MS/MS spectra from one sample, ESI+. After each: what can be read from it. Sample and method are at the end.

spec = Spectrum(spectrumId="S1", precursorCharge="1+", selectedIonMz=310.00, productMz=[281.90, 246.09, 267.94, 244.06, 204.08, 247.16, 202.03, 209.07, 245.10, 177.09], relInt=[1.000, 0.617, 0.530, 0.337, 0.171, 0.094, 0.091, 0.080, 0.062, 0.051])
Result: Reads as inorganic or metal-containing ion. A better scan would help confirm this. Estimated probability 0.78. It comes off at 207 s. Energy setting: 35.

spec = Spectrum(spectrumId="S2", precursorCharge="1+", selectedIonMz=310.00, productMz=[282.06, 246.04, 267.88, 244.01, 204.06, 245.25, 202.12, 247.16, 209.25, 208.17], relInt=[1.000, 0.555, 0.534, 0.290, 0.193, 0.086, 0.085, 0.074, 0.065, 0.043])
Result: Reads as inorganic or metal-containing ion. A better scan would help confirm this. Estimated probability 0.78. It comes off at 212 s. Energy setting: 35.

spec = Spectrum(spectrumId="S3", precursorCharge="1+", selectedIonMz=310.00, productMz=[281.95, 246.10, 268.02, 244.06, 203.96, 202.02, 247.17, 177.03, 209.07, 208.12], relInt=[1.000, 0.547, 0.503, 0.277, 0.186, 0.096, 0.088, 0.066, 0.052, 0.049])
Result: Reads as inorganic or metal-containing ion. A better scan would help confirm this. Estimated probability 0.78. It comes off at 197 s. Energy setting: 35.

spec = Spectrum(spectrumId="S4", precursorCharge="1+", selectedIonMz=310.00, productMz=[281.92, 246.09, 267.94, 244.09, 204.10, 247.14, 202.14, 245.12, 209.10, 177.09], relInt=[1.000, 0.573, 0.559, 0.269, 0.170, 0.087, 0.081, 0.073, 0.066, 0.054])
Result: Reads as inorganic or metal-containing ion. A better scan would help confirm this. Estimated probability 0.78. It comes off at 202 s. Energy setting: 35.

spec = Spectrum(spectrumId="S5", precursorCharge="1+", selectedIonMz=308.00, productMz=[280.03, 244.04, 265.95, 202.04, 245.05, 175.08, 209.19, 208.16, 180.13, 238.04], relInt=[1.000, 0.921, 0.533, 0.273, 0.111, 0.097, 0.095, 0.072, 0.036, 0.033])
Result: Reads as inorganic or metal-containing ion. A better scan would help confirm this. Estimated probability 0.78. It comes off at 194 s. Energy setting: 35.

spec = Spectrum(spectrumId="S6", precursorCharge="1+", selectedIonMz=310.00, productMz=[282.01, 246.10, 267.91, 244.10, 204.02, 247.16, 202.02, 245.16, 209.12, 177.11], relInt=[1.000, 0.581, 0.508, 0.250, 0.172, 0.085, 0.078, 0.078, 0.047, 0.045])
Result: Reads as inorganic or metal-containing ion. A better scan would help confirm this. Estimated probability 0.78. It comes off at 203 s. Energy setting: 35.

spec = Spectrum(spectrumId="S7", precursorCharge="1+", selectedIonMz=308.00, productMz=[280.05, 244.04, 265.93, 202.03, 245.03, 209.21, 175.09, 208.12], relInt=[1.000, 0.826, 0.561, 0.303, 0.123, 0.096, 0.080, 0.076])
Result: Reads as inorganic or metal-containing ion. A better scan would help confirm this. Estimated probability 0.78. It comes off at 193 s. Energy setting: 35.

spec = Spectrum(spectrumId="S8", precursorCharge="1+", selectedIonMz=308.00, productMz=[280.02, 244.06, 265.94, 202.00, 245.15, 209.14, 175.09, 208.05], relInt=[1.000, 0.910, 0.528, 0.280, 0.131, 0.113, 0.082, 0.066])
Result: Reads as inorganic or metal-containing ion. A better scan would help confirm this. Estimated probability 0.78. It comes off at 211 s. Energy setting: 35.

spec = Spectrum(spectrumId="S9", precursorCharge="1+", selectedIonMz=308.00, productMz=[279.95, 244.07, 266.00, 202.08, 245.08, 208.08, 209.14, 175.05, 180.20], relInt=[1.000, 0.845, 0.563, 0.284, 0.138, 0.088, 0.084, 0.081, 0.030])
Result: Reads as inorganic or metal-containing ion. A better scan would help confirm this. Estimated probability 0.78. It comes off at 197 s. Energy setting: 35.

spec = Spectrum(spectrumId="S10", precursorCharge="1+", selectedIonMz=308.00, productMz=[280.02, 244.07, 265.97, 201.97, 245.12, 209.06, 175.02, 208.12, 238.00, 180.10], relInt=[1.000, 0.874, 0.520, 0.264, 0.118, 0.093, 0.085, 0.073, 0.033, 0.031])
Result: Reads as inorganic or metal-containing ion. A better scan would help confirm this. Estimated probability 0.78. It comes off at 198 s. Energy setting: 35.

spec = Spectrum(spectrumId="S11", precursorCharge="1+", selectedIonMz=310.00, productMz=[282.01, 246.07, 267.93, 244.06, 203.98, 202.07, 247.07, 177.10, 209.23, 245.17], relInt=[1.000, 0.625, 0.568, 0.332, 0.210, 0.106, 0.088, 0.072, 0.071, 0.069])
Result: Reads as inorganic or metal-containing ion. A better scan would help confirm this. Estimated probability 0.78. It comes off at 211 s. Energy setting: 35.

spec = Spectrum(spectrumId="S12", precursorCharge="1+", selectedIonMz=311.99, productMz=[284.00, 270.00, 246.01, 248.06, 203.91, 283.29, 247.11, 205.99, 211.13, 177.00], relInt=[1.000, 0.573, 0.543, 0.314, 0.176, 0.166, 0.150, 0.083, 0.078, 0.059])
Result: Reads as metal adduct ion. A better scan would help confirm this. Estimated probability 0.69. It comes off at 216 s. Energy setting: 35.

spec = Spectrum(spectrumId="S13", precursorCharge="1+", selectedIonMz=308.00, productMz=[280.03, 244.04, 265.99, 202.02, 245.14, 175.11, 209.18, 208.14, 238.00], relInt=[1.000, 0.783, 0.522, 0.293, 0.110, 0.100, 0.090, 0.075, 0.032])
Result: Reads as inorganic or metal-containing ion. A better scan would help confirm this. Estimated probability 0.78. It comes off at 205 s. Energy setting: 35.

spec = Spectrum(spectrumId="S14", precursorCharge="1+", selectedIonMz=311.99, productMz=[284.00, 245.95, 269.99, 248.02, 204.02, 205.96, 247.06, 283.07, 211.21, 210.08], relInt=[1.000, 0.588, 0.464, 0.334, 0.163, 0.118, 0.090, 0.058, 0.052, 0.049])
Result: Reads as metal adduct ion. A better scan would help confirm this. Estimated probability 0.69. It comes off at 218 s. Energy setting: 35.

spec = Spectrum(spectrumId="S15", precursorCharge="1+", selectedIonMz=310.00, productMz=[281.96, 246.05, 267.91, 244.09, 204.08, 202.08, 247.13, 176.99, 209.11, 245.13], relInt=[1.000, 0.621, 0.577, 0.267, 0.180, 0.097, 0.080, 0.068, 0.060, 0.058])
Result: Reads as inorganic or metal-containing ion. A better scan would help confirm this. Estimated probability 0.78. It comes off at 208 s. Energy setting: 35.

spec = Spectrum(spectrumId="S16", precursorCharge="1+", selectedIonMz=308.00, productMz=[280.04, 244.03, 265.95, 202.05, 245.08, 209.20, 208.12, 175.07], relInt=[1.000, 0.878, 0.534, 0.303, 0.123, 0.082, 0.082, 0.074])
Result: Reads as inorganic or metal-containing ion. A better scan would help confirm this. Estimated probability 0.78. It comes off at 208 s. Energy setting: 35.

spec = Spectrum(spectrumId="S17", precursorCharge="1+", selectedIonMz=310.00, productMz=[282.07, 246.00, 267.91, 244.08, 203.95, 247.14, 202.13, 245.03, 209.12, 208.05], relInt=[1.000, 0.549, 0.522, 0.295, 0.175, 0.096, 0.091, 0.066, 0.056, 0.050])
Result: Reads as inorganic or metal-containing ion. A better scan would help confirm this. Estimated probability 0.78. It comes off at 219 s. Energy setting: 35.

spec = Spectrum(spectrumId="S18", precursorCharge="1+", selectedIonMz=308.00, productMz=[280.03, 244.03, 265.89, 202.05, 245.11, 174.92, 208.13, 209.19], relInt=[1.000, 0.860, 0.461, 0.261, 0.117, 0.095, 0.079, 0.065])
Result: Reads as inorganic or metal-containing ion. A better scan would help confirm this. Estimated probability 0.78. It comes off at 217 s. Energy setting: 35.

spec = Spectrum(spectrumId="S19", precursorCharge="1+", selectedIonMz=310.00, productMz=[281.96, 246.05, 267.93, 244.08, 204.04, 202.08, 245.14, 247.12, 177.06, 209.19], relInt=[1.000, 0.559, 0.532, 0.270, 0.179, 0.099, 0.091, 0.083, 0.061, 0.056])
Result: Reads as inorganic or metal-containing ion. A better scan would help confirm this. Estimated probability 0.78. It comes off at 216 s. Energy setting: 35.

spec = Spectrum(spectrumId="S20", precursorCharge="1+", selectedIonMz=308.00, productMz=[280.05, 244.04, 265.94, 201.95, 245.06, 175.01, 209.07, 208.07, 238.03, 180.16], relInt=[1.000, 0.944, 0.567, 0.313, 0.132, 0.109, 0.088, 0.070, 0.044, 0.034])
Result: Reads as inorganic or metal-containing ion. A better scan would help confirm this. Estimated probability 0.78. It comes off at 212 s. Energy setting: 35.

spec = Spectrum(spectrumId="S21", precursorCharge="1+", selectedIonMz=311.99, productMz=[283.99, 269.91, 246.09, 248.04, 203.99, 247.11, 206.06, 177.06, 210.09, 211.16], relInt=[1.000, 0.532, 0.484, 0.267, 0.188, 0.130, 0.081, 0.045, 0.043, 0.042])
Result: Reads as inorganic or metal-containing ion. A better scan would help confirm this. Estimated probability 0.78. It comes off at 209 s. Energy setting: 35.

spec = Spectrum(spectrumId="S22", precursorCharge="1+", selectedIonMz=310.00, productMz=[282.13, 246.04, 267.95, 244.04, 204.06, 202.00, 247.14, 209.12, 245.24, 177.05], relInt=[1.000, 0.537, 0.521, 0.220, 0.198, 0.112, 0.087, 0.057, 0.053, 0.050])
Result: Reads as inorganic or metal-containing ion. A better scan would help confirm this. Estimated probability 0.78. It comes off at 199 s. Energy setting: 35.

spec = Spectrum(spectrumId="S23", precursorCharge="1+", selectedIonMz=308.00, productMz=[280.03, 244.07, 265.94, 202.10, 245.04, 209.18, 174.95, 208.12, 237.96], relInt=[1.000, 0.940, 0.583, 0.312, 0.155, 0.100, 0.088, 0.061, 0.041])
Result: Reads as inorganic or metal-containing ion. A better scan would help confirm this. Estimated probability 0.78. It comes off at 214 s. Energy setting: 35.

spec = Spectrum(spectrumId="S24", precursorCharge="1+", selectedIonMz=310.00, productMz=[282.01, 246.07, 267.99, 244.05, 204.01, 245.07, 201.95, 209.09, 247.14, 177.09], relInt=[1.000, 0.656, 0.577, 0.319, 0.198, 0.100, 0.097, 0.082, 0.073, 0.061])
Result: Reads as inorganic or metal-containing ion. A better scan would help confirm this. Estimated probability 0.78. It comes off at 214 s. Energy setting: 35.

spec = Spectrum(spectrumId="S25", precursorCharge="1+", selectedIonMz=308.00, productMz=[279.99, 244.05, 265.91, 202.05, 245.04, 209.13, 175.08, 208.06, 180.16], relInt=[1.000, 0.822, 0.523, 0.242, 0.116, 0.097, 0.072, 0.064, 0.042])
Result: Reads as inorganic or metal-containing ion. A better scan would help confirm this. Estimated probability 0.78. It comes off at 219 s. Energy setting: 35.

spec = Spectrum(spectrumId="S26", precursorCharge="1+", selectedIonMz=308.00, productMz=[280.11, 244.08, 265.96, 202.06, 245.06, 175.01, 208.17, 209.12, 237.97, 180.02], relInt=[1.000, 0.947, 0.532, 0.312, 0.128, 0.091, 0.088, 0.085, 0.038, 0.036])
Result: Reads as inorganic or metal-containing ion. A better scan would help confirm this. Estimated probability 0.78. It comes off at 200 s. Energy setting: 35.

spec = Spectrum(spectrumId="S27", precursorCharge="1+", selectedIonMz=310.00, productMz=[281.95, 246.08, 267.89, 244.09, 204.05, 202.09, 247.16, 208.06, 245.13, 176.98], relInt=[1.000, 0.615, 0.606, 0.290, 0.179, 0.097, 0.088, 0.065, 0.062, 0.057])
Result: Reads as inorganic or metal-containing ion. A better scan would help confirm this. Estimated probability 0.78. It comes off at 190 s. Energy setting: 35.

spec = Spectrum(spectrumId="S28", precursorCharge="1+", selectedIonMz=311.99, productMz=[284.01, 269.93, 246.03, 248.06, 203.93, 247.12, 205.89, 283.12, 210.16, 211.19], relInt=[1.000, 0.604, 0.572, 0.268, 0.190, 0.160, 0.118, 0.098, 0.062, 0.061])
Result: Reads as metal adduct ion. A better scan would help confirm this. Estimated probability 0.69. It comes off at 215 s. Energy setting: 35.

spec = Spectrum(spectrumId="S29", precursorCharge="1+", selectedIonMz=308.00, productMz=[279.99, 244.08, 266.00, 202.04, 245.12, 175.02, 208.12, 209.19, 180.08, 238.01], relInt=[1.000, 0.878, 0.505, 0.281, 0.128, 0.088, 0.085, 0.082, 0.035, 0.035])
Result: Reads as inorganic or metal-containing ion. A better scan would help confirm this. Estimated probability 0.78. It comes off at 202 s. Energy setting: 35.

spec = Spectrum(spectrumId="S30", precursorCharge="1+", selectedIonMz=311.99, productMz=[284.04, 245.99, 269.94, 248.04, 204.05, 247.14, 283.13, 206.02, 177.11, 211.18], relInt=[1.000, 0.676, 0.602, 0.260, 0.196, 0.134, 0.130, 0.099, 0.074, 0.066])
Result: Reads as metal adduct ion. A better scan would help confirm this. Estimated probability 0.69. It comes off at 219 s. Energy setting: 35.

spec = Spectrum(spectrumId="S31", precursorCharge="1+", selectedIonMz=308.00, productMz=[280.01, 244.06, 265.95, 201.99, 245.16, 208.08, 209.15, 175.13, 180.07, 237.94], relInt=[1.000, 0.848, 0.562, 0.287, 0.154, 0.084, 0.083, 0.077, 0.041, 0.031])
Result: Reads as inorganic or metal-containing ion. A better scan would help confirm this. Estimated probability 0.78. It comes off at 191 s. Energy setting: 35.

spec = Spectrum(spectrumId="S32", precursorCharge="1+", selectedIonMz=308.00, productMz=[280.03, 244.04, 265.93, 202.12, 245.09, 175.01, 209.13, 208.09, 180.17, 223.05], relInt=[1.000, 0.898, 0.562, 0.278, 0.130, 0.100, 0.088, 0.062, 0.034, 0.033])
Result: Reads as inorganic or metal-containing ion. A better scan would help confirm this. Estimated probability 0.78. It comes off at 216 s. Energy setting: 35.

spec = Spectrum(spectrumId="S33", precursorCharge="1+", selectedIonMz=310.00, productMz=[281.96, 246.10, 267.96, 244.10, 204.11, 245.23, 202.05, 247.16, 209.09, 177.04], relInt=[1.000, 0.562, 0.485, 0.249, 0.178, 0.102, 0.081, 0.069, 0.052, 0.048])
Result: Reads as inorganic or metal-containing ion. A better scan would help confirm this. Estimated probability 0.78. It comes off at 217 s. Energy setting: 35.

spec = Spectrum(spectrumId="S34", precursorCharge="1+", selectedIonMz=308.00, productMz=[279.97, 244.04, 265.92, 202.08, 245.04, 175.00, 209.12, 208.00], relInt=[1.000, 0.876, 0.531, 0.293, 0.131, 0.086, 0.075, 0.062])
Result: Reads as inorganic or metal-containing ion. Estimated probability 0.80. It comes off at 203 s. Energy setting: 35.

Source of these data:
Organism listed for the study: Brassica oleracea var. capitata
Instrument: LTQ-FT (Thermo Fisher Scientific)
This injection: organism: Brassica oleracea var. capitata; cultivar: Teruyoshi; tissue: leaf
Title: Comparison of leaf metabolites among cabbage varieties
